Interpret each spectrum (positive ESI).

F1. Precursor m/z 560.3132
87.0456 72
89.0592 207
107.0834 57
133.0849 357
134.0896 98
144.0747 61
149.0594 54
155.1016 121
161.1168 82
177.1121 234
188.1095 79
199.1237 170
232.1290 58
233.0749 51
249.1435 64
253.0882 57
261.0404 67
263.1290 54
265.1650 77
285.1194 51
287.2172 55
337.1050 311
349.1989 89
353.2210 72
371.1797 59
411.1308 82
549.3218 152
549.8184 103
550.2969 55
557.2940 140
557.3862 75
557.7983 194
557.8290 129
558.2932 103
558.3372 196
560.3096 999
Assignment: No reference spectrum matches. No formula scored well. Low-mass fragments fit 161.1168 C8H17O3+, 89.0592 C4H9O2+. Possible markers: 89.0592 (polyethylene glycol unit). RT 203 s.

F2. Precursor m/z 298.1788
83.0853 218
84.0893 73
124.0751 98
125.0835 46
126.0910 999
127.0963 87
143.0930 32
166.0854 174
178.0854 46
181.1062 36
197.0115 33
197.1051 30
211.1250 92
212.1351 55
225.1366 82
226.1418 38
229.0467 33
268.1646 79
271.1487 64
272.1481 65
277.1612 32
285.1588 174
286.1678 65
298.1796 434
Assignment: Best ion formula, uncertain: C17H25NNaO2+. A better scan would help confirm this. Estimated probability 0.71. RT 210 s.
Peak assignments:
  298.1796 = precursor
  178.0854 = C10H12NO2+
  166.0854 = C9H12NO2+
  126.0910 = C7H12NO+
  124.0751 = C7H10NO+
  83.0853 = C6H11+
Possible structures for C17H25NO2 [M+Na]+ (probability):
  Menthyl anthranilate, CC1CCC(C(C)C)C(OC(=O)c2ccccc2N)C1: 13%
  not listed: 87%

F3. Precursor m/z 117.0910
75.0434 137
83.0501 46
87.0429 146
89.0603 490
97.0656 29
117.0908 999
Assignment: Likely formula C6H12O2 ([M+H]+, ion C6H13O2+). A better scan would help confirm this. Estimated probability 0.93. RT 196 s.
Peak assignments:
  117.0908 = precursor
  89.0603 = C4H9O2+ loss of C2H4
  75.0434 = C3H7O2+ loss of C3H6
Possible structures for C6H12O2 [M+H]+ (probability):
  hexanoate, CCCCCC(=O)O: 25%
  2-Methylvaleric Acid, CCCC(C)C(=O)O: 9%
  CCC(C)CC(=O)O: 6%
  2-ethylbutyric acid, CCC(CC)C(=O)O: 5%
  4-Methylvaleric acid, CC(C)CCC(=O)O: 5%
  not listed: 50%

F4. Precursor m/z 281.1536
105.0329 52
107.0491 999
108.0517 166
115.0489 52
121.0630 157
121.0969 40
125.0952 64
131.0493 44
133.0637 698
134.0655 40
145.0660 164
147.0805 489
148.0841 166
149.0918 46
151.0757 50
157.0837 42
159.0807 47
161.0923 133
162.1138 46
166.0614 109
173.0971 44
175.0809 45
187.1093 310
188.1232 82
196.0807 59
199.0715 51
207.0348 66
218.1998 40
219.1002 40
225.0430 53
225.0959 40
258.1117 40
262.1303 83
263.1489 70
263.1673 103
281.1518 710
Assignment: The ion is C19H21O2+. A better scan would help confirm this. Estimated probability 0.92. RT 200 s.
Peak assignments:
  281.1518 = precursor
  159.0807 = C11H11O+
  151.0757 = C9H11O2+
  147.0805 = C10H11O+
  133.0637 = C9H9O+
  131.0493 = C9H7O+
  125.0952 = C8H13O+
  107.0491 = C7H7O+
  105.0329 = C7H5O+

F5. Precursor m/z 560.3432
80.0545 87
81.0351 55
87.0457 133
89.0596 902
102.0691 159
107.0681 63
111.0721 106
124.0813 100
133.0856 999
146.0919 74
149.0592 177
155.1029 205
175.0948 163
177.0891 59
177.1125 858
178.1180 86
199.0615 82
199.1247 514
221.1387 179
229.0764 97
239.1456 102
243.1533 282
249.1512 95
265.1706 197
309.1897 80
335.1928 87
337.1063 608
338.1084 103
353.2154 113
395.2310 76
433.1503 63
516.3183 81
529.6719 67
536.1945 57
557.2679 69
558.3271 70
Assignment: Best ion formula, uncertain: C28H50NO10+. A better scan would help confirm this. Estimated probability 0.81. RT 204 s.
Peak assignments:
  516.3183 = C26H46NO9+ loss of C2H4O
  353.2154 = C16H33O8+
  309.1897 = C14H29O7+
  221.1387 = C10H21O5+
  177.1125 = C8H17O4+
  149.0592 = C9H9O2+
  133.0856 = C6H13O3+
  89.0596 = C4H9O2+

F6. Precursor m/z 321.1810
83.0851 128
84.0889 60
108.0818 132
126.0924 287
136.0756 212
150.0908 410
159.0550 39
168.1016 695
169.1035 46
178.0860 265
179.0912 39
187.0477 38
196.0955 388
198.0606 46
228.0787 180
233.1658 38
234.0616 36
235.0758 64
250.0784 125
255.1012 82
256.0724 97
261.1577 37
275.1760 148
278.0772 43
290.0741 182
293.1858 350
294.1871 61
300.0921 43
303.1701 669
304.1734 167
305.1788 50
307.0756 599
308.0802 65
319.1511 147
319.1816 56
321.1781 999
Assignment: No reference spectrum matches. No formula scored well. Precursor loses H2O to 303.1701, CO to 293.1858, CH2O2 to 275.1760. Low-mass fragments fit 136.0756 C8H10NO+, 83.0851 C6H11+. Possible markers: 136.0756 (tyrosine immonium). RT 200 s.

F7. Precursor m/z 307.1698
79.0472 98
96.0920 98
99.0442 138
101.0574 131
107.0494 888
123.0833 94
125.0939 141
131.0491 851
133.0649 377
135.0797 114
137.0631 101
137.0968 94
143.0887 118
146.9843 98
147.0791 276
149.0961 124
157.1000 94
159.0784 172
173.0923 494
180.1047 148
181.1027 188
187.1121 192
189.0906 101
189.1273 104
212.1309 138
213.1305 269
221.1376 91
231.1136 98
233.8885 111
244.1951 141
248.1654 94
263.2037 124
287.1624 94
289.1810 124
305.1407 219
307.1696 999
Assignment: Best ion formula, uncertain: C21H23O2+. A better scan would help confirm this. RT 208 s.

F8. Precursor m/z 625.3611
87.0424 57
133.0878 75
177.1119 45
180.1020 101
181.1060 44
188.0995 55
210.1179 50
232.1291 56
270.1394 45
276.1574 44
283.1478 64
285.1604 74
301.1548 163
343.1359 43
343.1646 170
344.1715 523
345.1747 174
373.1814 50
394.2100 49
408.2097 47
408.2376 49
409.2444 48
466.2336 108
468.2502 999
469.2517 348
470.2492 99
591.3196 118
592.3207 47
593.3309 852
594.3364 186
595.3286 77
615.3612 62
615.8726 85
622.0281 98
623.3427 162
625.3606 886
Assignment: Likely formula C34H48N4O7 ([M+H]+, ion C34H49N4O7+). Likely class: Tetrapyrroles and derivatives. Estimated probability 0.90. RT 208 s.
Peak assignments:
  625.3606 = precursor
  593.3309 = C33H45N4O6+ loss of CH4O
  591.3196 = C33H43N4O6+ loss of CH6O
  466.2336 = C26H32N3O5+
  409.2444 = C20H33N4O5+
  408.2376 = C22H34NO6+
  344.1715 = C16H26NO7+
  343.1646 = C19H23N2O4+
  301.1548 = C17H21N2O3+
  285.1604 = C17H21N2O2+
  283.1478 = C22H19+
  232.1291 = C9H18N3O4+
  180.1020 = C10H14NO2+

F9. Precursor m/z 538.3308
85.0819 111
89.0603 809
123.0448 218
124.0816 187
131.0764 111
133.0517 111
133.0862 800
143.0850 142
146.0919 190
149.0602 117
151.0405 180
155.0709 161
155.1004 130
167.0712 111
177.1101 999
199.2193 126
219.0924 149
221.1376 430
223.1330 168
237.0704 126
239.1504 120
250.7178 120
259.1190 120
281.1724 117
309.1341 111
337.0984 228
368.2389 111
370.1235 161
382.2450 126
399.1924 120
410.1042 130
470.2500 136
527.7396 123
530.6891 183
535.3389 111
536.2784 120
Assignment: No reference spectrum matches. No formula scored well. Low-mass fragments fit 146.0919 C5H12N3O2+, 143.0850 C11H11+, 133.0862 C6H13O3+, 89.0603 C4H9O2+. Possible markers: 133.0862 (polyethylene glycol unit), 89.0603 (polyethylene glycol unit). RT 203 s.

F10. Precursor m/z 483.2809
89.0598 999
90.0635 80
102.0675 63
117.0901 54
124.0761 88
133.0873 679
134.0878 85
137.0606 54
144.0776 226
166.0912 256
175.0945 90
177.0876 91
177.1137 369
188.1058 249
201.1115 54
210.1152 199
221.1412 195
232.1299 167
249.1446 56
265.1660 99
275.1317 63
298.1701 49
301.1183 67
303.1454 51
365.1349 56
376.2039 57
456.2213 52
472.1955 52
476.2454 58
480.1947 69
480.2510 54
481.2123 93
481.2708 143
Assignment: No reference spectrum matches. No formula scored well. Low-mass fragments fit 124.0761 C7H10NO+, 89.0598 C4H9O2+. Possible markers: 89.0598 (polyethylene glycol unit). RT 195 s.

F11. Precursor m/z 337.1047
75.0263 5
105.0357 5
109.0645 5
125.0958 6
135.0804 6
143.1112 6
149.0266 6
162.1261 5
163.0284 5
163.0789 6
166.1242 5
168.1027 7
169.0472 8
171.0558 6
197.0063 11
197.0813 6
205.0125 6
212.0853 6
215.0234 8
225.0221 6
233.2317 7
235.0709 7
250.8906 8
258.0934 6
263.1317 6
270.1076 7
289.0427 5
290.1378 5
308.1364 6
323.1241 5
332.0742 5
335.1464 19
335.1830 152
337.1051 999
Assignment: Best ion formula, uncertain: C18H18NaO5+. A better scan would help confirm this. RT 199 s.

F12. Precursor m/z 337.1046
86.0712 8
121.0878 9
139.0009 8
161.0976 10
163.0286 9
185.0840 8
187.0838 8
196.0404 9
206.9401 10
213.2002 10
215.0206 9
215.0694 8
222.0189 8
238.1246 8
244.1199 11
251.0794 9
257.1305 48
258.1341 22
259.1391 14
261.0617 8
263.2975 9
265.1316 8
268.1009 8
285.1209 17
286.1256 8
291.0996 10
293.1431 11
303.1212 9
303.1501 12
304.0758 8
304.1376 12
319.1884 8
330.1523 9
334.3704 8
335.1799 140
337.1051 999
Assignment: Best ion formula, uncertain: C18H18NaO5+. A better scan would help confirm this. RT 196 s.

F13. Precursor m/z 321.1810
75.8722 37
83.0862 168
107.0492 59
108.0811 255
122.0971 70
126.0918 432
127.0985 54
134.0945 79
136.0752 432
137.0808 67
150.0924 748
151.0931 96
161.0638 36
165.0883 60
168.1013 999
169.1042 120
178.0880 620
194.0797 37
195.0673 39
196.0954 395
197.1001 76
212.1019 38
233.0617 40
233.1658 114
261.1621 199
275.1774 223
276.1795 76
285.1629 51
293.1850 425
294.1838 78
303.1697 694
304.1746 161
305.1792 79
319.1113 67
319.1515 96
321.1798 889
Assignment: Likely formula C17H24N2O4 ([M+H]+, ion C17H25N2O4+). A better scan would help confirm this. Estimated probability 0.90. RT 199 s.
Peak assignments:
  321.1798 = precursor
  303.1697 = C17H23N2O3+ loss of H2O
  293.1850 = C16H25N2O3+ loss of CO
  168.1013 = C9H14NO2+
  136.0752 = C8H10NO+
  126.0918 = C7H12NO+
  122.0971 = C8H12N+
  108.0811 = C7H10N+
  107.0492 = C7H7O+
  83.0862 = C6H11+

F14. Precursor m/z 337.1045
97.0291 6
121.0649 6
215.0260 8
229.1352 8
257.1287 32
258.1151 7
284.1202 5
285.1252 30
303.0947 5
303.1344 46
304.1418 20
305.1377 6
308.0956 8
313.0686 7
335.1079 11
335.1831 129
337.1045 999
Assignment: Best ion formula, uncertain: C18H18NaO5+. A better scan would help confirm this. RT 196 s.

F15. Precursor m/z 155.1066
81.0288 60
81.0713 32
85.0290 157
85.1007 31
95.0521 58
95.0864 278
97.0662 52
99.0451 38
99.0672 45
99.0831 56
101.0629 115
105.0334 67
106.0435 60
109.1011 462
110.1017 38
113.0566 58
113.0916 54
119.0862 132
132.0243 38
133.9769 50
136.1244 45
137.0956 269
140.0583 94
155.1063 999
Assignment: Likely formula C9H14O2 ([M+H]+, ion C9H15O2+). A better scan would help confirm this. Estimated probability 0.86. RT 206 s.
Peak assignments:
  155.1063 = precursor
  137.0956 = C9H13O+ loss of H2O
  119.0862 = C9H11+ loss of 2 H2O
  109.1011 = C8H13+ loss of CH2O2
  85.1007 = C6H13+ loss of C3H2O2
  85.0290 = C4H5O2+ loss of C5H10
Possible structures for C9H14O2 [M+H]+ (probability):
  5-pent-1-enyloxolan-2-one, CCCC=CC1CCC(=O)O1: 13%
  5-(3-methylbut-1-enyl)oxolan-2-one, CC(C)C=CC1CCC(=O)O1: 4%
  not listed: 83%

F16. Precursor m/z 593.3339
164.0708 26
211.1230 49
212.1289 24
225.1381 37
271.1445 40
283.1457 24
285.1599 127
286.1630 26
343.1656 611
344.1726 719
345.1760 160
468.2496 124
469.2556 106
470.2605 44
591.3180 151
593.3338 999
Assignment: Likely formula C33H44N4O6 ([M+H]+, ion C33H45N4O6+). Likely class: Tetrapyrroles and derivatives. Estimated probability 0.86. RT 208 s.
Peak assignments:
  593.3338 = precursor
  469.2556 = C26H35N3O5+•
  468.2496 = C26H34N3O5+
  344.1726 = C19H24N2O4+•
  343.1656 = C19H23N2O4+
  285.1599 = C17H21N2O2+
  271.1445 = C16H19N2O2+
  225.1381 = C15H17N2+
  211.1230 = C14H15N2+
Possible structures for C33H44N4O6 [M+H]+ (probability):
  CCC1=C(C)C(=O)NC1CC1=NC(=Cc2[nH]c(CC3NC(=O)C(CC)C3C)c(C)c2CCC(=O)O)C(CCC(=O)O)=C1C (in silico): 12%
  CCC=C(C)C(Cc1[nH]c(C=C2N=C(CC3NC(=O)C(C)=C3CC)C(C)=C2CCC(=O)O)c(CCC(=O)O)c1C)NC=O: 4%
  not listed: 84%

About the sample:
Organism: Homo sapiens
Acquired on: maXis
Study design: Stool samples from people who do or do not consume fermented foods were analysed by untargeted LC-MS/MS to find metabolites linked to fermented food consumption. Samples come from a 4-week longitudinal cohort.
Material: feces
Data set: Danone fermentation study
